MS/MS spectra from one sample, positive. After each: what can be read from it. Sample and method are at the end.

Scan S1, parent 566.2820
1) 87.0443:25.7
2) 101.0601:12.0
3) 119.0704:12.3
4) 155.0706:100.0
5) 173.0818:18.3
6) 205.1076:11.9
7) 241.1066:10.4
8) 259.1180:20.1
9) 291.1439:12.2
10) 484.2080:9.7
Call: By mass alone: 155.0706 C8H11O3+, 119.0704 C5H11O3+, 101.0601 C5H9O2+, 87.0443 C4H7O2+. RT = 9.3 min

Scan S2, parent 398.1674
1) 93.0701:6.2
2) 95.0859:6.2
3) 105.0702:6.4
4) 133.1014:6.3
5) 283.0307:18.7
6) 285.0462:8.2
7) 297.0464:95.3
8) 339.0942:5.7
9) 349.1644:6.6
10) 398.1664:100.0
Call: By mass alone: 133.1014 C10H13+, 105.0702 C8H9+, 95.0859 C7H11+, 93.0701 C7H9+. RT = 9.4 min

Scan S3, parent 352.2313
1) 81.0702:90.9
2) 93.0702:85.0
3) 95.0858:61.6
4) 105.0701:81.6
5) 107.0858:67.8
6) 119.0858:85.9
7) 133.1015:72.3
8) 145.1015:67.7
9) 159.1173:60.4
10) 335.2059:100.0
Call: By mass alone: 159.1173 C12H15+, 145.1015 C11H13+, 133.1015 C10H13+, 119.0858 C9H11+, 107.0858 C8H11+, 105.0701 C8H9+, 95.0858 C7H11+, 93.0702 C7H9+, 81.0702 C6H9+. RT = 9.5 min

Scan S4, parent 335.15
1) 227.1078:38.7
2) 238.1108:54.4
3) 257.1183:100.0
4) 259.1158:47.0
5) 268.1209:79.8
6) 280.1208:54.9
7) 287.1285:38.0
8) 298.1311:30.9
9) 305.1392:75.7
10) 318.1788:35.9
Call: Unknown. RT = 9.5 min

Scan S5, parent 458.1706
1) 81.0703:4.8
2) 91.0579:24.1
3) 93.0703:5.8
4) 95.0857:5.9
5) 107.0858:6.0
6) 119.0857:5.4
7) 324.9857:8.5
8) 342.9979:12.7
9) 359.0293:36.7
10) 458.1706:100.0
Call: Reads as siloxane background ion. A better scan would help confirm this. (p = 0.93). RT = 9.6 min

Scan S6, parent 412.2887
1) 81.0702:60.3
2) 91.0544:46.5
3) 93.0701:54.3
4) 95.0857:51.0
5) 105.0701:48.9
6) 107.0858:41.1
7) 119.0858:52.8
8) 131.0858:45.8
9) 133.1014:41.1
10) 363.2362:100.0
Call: By mass alone: 133.1014 C10H13+, 131.0858 C10H11+, 119.0858 C9H11+, 107.0858 C8H11+, 105.0701 C8H9+, 95.0857 C7H11+, 93.0701 C7H9+, 91.0544 C7H7+, 81.0702 C6H9+. RT = 9.7 min

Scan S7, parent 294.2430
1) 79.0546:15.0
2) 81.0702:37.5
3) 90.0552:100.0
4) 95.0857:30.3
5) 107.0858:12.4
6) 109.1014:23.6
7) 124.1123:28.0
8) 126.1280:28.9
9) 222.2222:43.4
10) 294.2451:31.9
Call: By mass alone: 126.1280 C8H16N+, 124.1123 C8H14N+, 109.1014 C8H13+, 107.0858 C8H11+, 95.0857 C7H11+, 90.0552 C3H8NO2+, 81.0702 C6H9+, 79.0546 C6H7+. RT = 9.7 min

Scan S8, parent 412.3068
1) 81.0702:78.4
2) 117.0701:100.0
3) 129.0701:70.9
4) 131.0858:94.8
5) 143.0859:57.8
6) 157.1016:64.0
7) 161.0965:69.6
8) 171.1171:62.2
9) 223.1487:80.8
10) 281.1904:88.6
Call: By mass alone: 171.1171 C13H15+, 157.1016 C12H13+, 143.0859 C11H11+, 131.0858 C10H11+, 129.0701 C10H9+, 117.0701 C9H9+, 81.0702 C6H9+. RT = 9.9 min

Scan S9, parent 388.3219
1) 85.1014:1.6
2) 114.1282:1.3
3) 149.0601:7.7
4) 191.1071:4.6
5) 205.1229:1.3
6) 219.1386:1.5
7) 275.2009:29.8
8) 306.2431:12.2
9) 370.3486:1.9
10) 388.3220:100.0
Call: By mass alone: 85.1014 C6H13+. RT = 9.9 min

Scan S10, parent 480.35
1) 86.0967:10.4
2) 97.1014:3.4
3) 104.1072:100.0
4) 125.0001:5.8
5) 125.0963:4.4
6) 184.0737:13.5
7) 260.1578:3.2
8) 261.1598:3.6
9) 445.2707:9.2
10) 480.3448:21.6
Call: By mass alone: 104.1072 C5H14NO+, 86.0967 C5H12N+. RT = 10.0 min

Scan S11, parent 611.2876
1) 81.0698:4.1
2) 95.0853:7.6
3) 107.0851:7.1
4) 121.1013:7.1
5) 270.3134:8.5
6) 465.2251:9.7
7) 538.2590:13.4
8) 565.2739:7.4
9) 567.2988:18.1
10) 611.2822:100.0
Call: By mass alone: 121.1013 C9H13+, 95.0853 C7H11+, 81.0698 C6H9+. RT = 10.5 min

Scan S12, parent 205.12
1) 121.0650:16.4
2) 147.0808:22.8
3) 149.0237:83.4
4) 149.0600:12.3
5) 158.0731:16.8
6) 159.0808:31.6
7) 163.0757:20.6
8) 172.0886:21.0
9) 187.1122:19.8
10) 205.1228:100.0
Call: No confident match or formula. RT = 10.5 min

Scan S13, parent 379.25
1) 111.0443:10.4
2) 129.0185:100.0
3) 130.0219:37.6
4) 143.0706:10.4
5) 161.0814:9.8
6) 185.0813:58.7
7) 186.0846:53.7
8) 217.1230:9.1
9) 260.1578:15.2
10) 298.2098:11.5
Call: By mass alone: 161.0814 C7H13O4+, 143.0706 C7H11O3+, 129.0185 C5H5O4+, 111.0443 C6H7O2+. RT = 10.6 min

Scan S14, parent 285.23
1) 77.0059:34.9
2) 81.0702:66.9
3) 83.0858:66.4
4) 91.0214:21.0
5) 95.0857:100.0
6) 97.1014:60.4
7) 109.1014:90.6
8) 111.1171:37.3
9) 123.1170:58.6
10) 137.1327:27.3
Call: By mass alone: 137.1327 C10H17+, 123.1170 C9H15+, 111.1171 C8H15+, 109.1014 C8H13+, 97.1014 C7H13+, 95.0857 C7H11+, 83.0858 C6H11+, 81.0702 C6H9+. RT = 10.8 min

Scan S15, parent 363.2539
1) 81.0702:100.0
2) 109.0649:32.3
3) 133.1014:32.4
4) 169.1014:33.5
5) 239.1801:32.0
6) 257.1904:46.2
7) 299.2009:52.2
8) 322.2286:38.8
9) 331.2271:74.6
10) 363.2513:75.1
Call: By mass alone: 133.1014 C10H13+, 109.0649 C7H9O+, 81.0702 C6H9+. RT = 10.9 min

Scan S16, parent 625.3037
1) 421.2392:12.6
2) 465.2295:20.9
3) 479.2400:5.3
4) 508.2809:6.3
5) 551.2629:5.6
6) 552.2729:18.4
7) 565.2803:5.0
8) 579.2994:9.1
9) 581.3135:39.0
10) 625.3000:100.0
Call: Unassigned. RT = 11.0 min

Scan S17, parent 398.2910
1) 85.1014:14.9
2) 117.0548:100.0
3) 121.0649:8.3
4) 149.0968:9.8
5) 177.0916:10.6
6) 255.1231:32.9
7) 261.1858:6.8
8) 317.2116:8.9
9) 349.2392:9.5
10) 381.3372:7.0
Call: By mass alone: 149.0968 C10H13O+, 121.0649 C8H9O+, 117.0548 C5H9O3+, 85.1014 C6H13+. RT = 11.0 min

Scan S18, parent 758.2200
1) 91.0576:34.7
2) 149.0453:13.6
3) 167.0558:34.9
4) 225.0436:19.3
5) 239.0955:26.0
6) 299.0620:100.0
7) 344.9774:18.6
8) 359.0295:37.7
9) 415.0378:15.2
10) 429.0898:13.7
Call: Reads as siloxane background ion. (p = 0.95). RT = 11.1 min

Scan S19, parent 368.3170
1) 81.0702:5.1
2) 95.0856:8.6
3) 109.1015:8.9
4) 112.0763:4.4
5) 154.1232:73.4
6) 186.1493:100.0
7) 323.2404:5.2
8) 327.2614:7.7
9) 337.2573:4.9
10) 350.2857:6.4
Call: By mass alone: 154.1232 C9H16NO+, 109.1015 C8H13+, 95.0856 C7H11+, 81.0702 C6H9+. RT = 11.1 min

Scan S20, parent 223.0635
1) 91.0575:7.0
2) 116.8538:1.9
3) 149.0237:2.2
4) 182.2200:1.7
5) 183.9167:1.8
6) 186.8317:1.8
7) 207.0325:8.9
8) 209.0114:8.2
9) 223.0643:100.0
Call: Reads as siloxane background ion. (p = 0.95). RT = 11.2 min

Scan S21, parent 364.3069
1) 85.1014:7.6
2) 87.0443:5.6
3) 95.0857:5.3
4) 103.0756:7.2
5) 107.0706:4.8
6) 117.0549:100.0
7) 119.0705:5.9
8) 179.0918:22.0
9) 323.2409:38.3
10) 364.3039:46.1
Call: By mass alone: 119.0705 C5H11O3+, 117.0549 C5H9O3+, 103.0756 C5H11O2+, 95.0857 C7H11+, 87.0443 C4H7O2+, 85.1014 C6H13+. RT = 11.2 min

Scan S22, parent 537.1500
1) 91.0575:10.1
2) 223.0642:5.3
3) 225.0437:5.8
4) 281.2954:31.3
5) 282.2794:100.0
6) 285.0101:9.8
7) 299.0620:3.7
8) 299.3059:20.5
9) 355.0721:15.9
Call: Reads as siloxane background ion. (p = 0.95). RT = 11.2 min

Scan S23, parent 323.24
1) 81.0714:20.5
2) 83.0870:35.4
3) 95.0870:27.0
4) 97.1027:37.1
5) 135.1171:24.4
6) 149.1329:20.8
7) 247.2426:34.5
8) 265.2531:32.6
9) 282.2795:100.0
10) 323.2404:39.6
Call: By mass alone: 149.1329 C11H17+, 135.1171 C10H15+. RT = 11.2 min

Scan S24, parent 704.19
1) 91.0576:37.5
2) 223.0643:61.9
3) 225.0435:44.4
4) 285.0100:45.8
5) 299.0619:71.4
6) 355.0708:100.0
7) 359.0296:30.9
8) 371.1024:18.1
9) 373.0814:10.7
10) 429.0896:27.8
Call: Reads as siloxane background ion. (p = 0.95). RT = 11.2 min

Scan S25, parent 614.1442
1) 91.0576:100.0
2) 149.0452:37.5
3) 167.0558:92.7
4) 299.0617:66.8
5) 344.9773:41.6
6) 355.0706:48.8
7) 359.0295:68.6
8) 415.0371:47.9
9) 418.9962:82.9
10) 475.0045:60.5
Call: Reads as siloxane background ion. (p = 0.95). RT = 11.3 min

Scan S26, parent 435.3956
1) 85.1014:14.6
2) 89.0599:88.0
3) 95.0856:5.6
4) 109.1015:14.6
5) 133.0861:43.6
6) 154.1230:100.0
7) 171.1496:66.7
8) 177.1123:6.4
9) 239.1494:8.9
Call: By mass alone: 171.1496 C9H19N2O+, 154.1230 C9H16NO+, 133.0861 C6H13O3+, 109.1015 C8H13+, 95.0856 C7H11+, 89.0599 C4H9O2+, 85.1014 C6H13+. RT = 11.3 min

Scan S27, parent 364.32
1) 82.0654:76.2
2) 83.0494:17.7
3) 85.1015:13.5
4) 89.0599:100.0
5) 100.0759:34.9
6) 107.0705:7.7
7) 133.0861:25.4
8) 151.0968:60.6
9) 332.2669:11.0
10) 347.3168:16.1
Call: By mass alone: 151.0968 C6H15O4+, 133.0861 C6H13O3+, 107.0705 C4H11O3+, 100.0759 C5H10NO+, 89.0599 C4H9O2+, 85.1015 C6H13+, 83.0494 C5H7O+, 82.0654 C5H8N+. RT = 11.4 min

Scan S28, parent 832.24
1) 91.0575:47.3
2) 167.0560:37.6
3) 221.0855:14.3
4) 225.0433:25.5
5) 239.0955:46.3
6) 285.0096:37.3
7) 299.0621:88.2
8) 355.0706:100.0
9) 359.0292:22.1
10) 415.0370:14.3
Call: Reads as siloxane background ion. (p = 0.95). RT = 11.4 min

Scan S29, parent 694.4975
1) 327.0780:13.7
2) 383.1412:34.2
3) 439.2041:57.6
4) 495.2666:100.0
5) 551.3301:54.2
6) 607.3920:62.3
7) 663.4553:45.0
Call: Not annotated. RT = 11.4 min

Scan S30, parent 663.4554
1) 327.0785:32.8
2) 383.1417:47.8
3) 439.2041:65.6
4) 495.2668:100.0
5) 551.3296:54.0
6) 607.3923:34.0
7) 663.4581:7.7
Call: No annotation. RT = 11.5 min

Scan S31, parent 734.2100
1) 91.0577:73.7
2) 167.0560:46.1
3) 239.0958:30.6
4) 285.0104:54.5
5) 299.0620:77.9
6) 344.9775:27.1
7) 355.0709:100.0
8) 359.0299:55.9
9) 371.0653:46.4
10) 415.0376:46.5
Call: Reads as siloxane background ion. (p = 0.95). RT = 11.5 min

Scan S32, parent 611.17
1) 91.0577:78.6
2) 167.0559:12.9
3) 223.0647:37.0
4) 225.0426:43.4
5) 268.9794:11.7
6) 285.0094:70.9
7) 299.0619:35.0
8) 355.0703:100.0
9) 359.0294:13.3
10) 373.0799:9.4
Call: Reads as siloxane background ion. (p = 0.95). RT = 11.5 min

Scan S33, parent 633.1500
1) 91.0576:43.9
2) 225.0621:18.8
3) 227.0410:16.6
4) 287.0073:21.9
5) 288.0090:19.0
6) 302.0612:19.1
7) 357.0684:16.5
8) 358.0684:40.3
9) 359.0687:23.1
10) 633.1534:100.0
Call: No annotation. RT = 11.5 min

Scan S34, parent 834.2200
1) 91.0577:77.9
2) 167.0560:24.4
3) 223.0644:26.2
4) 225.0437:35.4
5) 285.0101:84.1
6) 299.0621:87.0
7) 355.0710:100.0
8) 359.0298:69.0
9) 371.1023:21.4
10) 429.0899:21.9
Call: Reads as siloxane background ion. (p = 0.95). RT = 11.6 min

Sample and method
Source given for the study: environmental samples
Mass spectrometer: Q Exactive
Extract: solid-phase extraction (PPL)
Material: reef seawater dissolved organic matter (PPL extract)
Setting: coral reef, Moorea
Project: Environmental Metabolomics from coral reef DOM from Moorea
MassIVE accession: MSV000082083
